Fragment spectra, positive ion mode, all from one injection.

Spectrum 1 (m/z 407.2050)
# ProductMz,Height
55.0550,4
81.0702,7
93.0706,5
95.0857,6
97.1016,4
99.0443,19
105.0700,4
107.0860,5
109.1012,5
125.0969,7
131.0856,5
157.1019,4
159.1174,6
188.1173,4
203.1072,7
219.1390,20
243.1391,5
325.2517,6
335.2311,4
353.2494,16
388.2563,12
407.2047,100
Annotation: Best ion formula, uncertain: C18H35N2O4S2+. This scan alone may not settle the call. Retention time: 248 s.
Fragment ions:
- 407.2047 = precursor
- 219.1390 = C14H19O2+ (loss of C4H16N2O2S2)
- 203.1072 = C13H15O2+
- 159.1174 = C12H15+
- 157.1019 = C12H13+
- 131.0856 = C10H11+
- 125.0969 = C8H13O+
- 109.1012 = C8H13+
- 107.0860 = C8H11+
- 105.0700 = C8H9+
- 99.0443 = C5H7O2+
- 97.1016 = C7H13+
- 95.0857 = C7H11+
- 93.0706 = C7H9+
- 81.0702 = C6H9+
- 55.0550 = C4H7+

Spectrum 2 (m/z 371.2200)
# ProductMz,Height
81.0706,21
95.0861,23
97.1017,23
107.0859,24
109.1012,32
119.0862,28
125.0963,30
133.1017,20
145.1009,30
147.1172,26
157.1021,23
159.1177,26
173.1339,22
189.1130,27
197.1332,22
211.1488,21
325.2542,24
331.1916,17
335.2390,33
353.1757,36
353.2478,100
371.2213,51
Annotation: By mass alone: 159.1177 C12H15+, 147.1172 C11H15+, 145.1009 C11H13+, 133.1017 C10H13+, 125.0963 C8H13O+, 119.0862 C9H11+, 109.1012 C8H13+, 107.0859 C8H11+, 97.1017 C7H13+, 95.0861 C7H11+, 81.0706 C6H9+. Retention time: 279 s.

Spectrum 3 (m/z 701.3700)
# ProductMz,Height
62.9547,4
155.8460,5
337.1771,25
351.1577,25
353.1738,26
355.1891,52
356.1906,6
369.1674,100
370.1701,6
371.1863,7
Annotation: Best ion formula, uncertain: C40H54NaO9+. Retention time: 277 s.
Fragment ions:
- 371.1863 = C22H27O5+
- 369.1674 = C20H26NaO5+
- 355.1891 = C20H28NaO4+
- 351.1577 = C20H24NaO4+
- 337.1771 = C20H26NaO3+

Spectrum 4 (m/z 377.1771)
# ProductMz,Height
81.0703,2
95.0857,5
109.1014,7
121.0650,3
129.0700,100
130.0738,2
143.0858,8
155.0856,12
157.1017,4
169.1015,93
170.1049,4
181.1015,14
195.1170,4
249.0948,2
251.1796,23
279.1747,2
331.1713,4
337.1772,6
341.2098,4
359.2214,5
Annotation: Formula candidates: C21H29O4S+ (score 0.20, explains 80%). By mass alone: 169.1015 C13H13+, 155.0856 C12H11+, 143.0858 C11H11+, 129.0700 C10H9+, 109.1014 C8H13+, 95.0857 C7H11+. Retention time: 270 s.

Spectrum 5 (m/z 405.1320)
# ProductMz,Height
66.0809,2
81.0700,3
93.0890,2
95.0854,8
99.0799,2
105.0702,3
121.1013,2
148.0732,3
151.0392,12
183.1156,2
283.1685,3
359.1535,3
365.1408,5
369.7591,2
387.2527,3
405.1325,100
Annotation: By mass alone: 121.1013 C9H13+, 105.0702 C8H9+, 95.0854 C7H11+, 81.0700 C6H9+. Retention time: 219 s.

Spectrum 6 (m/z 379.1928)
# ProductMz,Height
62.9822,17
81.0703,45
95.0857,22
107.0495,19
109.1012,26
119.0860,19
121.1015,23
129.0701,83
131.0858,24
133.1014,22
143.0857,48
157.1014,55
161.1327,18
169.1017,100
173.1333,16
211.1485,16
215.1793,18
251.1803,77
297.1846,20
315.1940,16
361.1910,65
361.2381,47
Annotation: Formula candidates: C21H31O4S+ (score 0.21, explains 84%). By mass alone: 173.1333 C13H17+, 169.1017 C13H13+, 161.1327 C12H17+, 157.1014 C12H13+, 143.0857 C11H11+, 133.1014 C10H13+, 131.0858 C10H11+, 129.0701 C10H9+, 121.1015 C9H13+, 119.0860 C9H11+, 109.1012 C8H13+, 107.0495 C7H7O+, 95.0857 C7H11+, 81.0703 C6H9+. Retention time: 252 s.

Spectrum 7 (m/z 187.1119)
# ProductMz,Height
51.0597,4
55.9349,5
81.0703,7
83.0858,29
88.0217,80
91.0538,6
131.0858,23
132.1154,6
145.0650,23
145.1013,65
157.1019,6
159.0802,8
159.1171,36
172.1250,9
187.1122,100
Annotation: Best ion formula, uncertain: C13H15O+. Retention time: 298 s.
Fragment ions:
- 187.1122 = precursor
- 159.1171 = C12H15+ (loss of CO)
- 159.0802 = C11H11O+ (loss of C2H4)
- 157.1019 = C12H13+ (loss of CH2O)
- 145.1013 = C11H13+ (loss of C2H2O)
- 145.0650 = C10H9O+ (loss of C3H6)
- 131.0858 = C10H11+ (loss of C3H4O)
- 91.0538 = C7H7+ (loss of C6H8O)
- 83.0858 = C6H11+ (loss of C7H4O)
- 81.0703 = C6H9+ (loss of C7H6O)

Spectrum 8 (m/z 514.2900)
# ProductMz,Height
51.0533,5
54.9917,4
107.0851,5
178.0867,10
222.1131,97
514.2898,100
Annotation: Formula candidates: C24H46NNaO7P+ (score 0.18, explains 79%). Retention time: 222 s.

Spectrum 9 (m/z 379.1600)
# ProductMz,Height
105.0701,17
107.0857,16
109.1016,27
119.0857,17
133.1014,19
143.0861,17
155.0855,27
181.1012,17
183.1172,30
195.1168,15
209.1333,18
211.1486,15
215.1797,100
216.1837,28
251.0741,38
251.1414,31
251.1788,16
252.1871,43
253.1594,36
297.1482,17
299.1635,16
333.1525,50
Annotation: By mass alone: 155.0855 C12H11+, 143.0861 C11H11+, 133.1014 C10H13+, 119.0857 C9H11+, 109.1016 C8H13+, 107.0857 C8H11+, 105.0701 C8H9+. Retention time: 216 s.

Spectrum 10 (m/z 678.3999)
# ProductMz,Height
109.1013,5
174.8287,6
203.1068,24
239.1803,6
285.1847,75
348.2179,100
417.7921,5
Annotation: Likely formula C20H26O4 ([2M+NH4]+, ion C40H56NO8+). Another ion of the same compound would help confirm this. Retention time: 314 s.
Fragment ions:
- 348.2179 = C20H30NO4+
- 285.1847 = C19H25O2+
- 239.1803 = C18H23+
- 203.1068 = C13H15O2+
- 109.1013 = C8H13+

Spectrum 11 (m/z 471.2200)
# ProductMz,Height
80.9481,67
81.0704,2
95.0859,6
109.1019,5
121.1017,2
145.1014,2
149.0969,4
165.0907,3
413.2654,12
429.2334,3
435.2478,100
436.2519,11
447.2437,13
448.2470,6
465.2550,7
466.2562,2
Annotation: By mass alone: 109.1019 C8H13+, 95.0859 C7H11+. Retention time: 325 s.

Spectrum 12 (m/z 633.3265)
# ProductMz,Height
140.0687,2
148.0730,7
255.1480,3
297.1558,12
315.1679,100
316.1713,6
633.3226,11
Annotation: Likely formula C33H46N4O7 ([M+Na]+, ion C33H46N4NaO7+). Another ion of the same compound would help confirm this. Retention time: 270 s.
Fragment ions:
- 633.3226 = precursor
- 297.1558 = C13H21N4O4+
- 148.0730 = C7H11NNaO+

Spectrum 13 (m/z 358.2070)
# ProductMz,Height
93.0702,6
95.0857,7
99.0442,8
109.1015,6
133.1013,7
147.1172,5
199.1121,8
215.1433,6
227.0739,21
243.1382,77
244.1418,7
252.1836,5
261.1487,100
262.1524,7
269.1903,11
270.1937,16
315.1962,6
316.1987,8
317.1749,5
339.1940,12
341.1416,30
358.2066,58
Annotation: By mass alone: 147.1172 C11H15+, 133.1013 C10H13+, 109.1015 C8H13+, 99.0442 C5H7O2+, 95.0857 C7H11+, 93.0702 C7H9+. Retention time: 263 s.

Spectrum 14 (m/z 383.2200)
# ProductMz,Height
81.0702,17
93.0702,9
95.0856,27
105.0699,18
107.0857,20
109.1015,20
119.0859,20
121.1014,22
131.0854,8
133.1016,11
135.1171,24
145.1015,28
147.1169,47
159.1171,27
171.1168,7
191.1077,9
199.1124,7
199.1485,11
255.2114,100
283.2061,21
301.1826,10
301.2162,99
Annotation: Likely formula C22H32O4 ([M+Na]+, ion C22H32NaO4+). Retention time: 259 s.
Fragment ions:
- 301.2162 = C20H29O2+ (loss of C2H3NaO2)
- 283.2061 = C20H27O+ (loss of C2H5NaO3)
- 255.2114 = C19H27+ (loss of C3H5NaO4)
- 199.1485 = C15H19+ (loss of C7H13NaO4)
- 199.1124 = C14H15O+ (loss of C8H17NaO3)
- 191.1077 = C12H15O2+ (loss of C10H17NaO2)
- 171.1168 = C13H15+
- 159.1171 = C12H15+
- 147.1169 = C11H15+
- 145.1015 = C11H13+
- 135.1171 = C10H15+
- 133.1016 = C10H13+
- 131.0854 = C10H11+
- 121.1014 = C9H13+
- 119.0859 = C9H11+
- 109.1015 = C8H13+
- 107.0857 = C8H11+
- 105.0699 = C8H9+
- 95.0856 = C7H11+
- 93.0702 = C7H9+
- 81.0702 = C6H9+

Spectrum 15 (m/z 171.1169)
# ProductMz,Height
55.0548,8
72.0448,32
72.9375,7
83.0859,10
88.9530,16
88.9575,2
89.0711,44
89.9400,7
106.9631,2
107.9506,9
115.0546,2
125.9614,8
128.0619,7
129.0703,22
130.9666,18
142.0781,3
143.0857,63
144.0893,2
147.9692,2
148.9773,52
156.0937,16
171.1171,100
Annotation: The ion is C13H15+. This scan alone may not settle the call. Retention time: 280 s.

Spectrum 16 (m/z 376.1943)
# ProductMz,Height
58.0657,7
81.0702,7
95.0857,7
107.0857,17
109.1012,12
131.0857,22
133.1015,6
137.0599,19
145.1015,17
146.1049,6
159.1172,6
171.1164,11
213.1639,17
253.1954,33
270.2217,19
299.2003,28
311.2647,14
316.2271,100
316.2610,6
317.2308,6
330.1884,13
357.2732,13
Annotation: Formula candidates: C21H30NO3S+ (score 0.89, explains 85%). If right, neutral C21H29NO3S, [M+H]+. Under C21H30NO3S+: fragments: 330.1884 C20H28NOS+, 316.2271 C20H30NO2+, 299.2003 C20H27O2+, 270.2217 C19H28N+, 253.1954 C19H25+, 213.1639 C16H21+, 171.1164 C13H15+, 159.1172 C12H15+, 145.1015 C11H13+, 137.0599 C8H9O2+, 133.1015 C10H13+, 131.0857 C10H11+, 109.1012 C8H13+, 107.0857 C8H11+, 95.0857 C7H11+, 81.0702 C6H9+, 58.0657 C3H8N+. Losses from the precursor: CH2O2 to 330.1884. Retention time: 327 s.

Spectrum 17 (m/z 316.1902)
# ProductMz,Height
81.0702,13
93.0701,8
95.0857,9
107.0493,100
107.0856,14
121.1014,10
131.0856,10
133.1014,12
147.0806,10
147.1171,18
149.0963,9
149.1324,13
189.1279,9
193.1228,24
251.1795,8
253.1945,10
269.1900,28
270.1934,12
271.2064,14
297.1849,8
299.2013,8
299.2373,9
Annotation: Best ion formula, uncertain: C19H26NO3+. Retention time: 297 s.
Fragment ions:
- 193.1228 = C12H17O2+ (loss of C7H9NO)
- 189.1279 = C13H17O+ (loss of C6H9NO2)
- 149.1324 = C11H17+ (loss of C8H9NO3)
- 149.0963 = C10H13O+ (loss of C9H13NO2)
- 147.1171 = C11H15+ (loss of C8H11NO3)
- 147.0806 = C10H11O+ (loss of C9H15NO2)
- 133.1014 = C10H13+ (loss of C9H13NO3)
- 131.0856 = C10H11+ (loss of C9H15NO3)
- 121.1014 = C9H13+ (loss of C10H13NO3)
- 107.0856 = C8H11+
- 107.0493 = C7H7O+
- 95.0857 = C7H11+
- 93.0701 = C7H9+
- 81.0702 = C6H9+

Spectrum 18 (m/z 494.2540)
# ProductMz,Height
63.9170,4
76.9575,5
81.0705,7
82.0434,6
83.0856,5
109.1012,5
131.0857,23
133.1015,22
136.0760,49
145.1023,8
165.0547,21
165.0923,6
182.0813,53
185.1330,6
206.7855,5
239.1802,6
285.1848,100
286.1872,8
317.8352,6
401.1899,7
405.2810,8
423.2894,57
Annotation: Likely formula C29H35NO6 ([M+H]+, ion C29H36NO6+). Retention time: 297 s.
Fragment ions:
- 285.1848 = C19H25O2+
- 239.1802 = C18H23+
- 185.1330 = C14H17+
- 182.0813 = C9H12NO3+
- 165.0547 = C9H9O3+
- 145.1023 = C11H13+
- 136.0760 = C8H10NO+
- 133.1015 = C10H13+
- 131.0857 = C10H11+
- 109.1012 = C8H13+
- 83.0856 = C6H11+
- 81.0705 = C6H9+

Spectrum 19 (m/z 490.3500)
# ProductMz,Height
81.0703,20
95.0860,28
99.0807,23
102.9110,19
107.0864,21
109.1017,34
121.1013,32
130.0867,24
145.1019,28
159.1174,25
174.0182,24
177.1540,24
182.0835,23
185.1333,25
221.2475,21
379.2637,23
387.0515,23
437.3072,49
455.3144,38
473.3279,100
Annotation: Losses from the precursor: H2O + NH3 to 455.3144. By mass alone: 159.1174 C12H15+, 145.1019 C11H13+, 130.0867 C6H12NO2+, 121.1013 C9H13+, 109.1017 C8H13+, 99.0807 C6H11O+, 95.0860 C7H11+, 81.0703 C6H9+. Retention time: 273 s.

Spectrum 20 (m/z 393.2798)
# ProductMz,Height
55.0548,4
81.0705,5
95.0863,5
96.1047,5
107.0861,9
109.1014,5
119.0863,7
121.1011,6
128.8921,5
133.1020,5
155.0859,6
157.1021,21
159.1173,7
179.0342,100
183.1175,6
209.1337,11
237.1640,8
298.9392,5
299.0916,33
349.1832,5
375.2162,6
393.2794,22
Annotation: The ion is C27H37O2+. This scan alone may not settle the call. Much of the strong signal is not assigned to this ion. Retention time: 286 s.

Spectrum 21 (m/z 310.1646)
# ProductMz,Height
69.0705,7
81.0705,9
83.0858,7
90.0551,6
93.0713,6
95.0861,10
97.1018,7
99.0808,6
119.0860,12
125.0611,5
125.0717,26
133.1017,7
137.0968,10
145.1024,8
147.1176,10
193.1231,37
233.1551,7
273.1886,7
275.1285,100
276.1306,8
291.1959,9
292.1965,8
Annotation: Formula candidates: C16H24NO5+ (score 0.65, explains 68%). Under C16H24NO5+: fragments: 275.1285 C16H19O4+, 193.1231 C12H17O2+, 147.1176 C11H15+, 145.1024 C11H13+, 137.0968 C9H13O+, 133.1017 C10H13+, 119.0860 C9H11+, 99.0808 C6H11O+, 97.1018 C7H13+, 95.0861 C7H11+, 90.0551 C3H8NO2+, 83.0858 C6H11+, 81.0705 C6H9+, 69.0705 C5H9+. Losses from the precursor: H2O + NH3 to 275.1285. Retention time: 267 s.

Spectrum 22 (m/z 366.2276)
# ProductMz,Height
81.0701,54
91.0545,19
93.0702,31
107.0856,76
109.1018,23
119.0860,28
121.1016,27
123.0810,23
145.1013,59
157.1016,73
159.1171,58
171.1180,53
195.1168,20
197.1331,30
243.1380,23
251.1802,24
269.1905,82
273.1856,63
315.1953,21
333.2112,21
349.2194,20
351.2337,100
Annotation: Best ion formula, uncertain: C20H32NO5+. Retention time: 267 s.
Fragment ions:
- 273.1856 = C18H25O2+ (loss of C2H7NO3)
- 269.1905 = C19H25O+ (loss of CH7NO4)
- 251.1802 = C19H23+ (loss of CH9NO5)
- 197.1331 = C15H17+ (loss of C5H15NO5)
- 195.1168 = C15H15+ (loss of C5H17NO5)
- 171.1180 = C13H15+ (loss of C7H17NO5)
- 159.1171 = C12H15+
- 157.1016 = C12H13+
- 145.1013 = C11H13+
- 123.0810 = C8H11O+
- 121.1016 = C9H13+
- 119.0860 = C9H11+
- 109.1018 = C8H13+
- 107.0856 = C8H11+
- 93.0702 = C7H9+
- 91.0545 = C7H7+
- 81.0701 = C6H9+

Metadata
Organism: Rattus norvegicus
MS platform: Q Exactive
Preparation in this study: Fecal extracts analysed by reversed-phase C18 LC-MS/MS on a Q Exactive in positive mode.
Setting: chronic disruption of rhythms
Material: feces
Treatment: prebiotic diet
Project: ONR Primary - Rat - fecal
MassIVE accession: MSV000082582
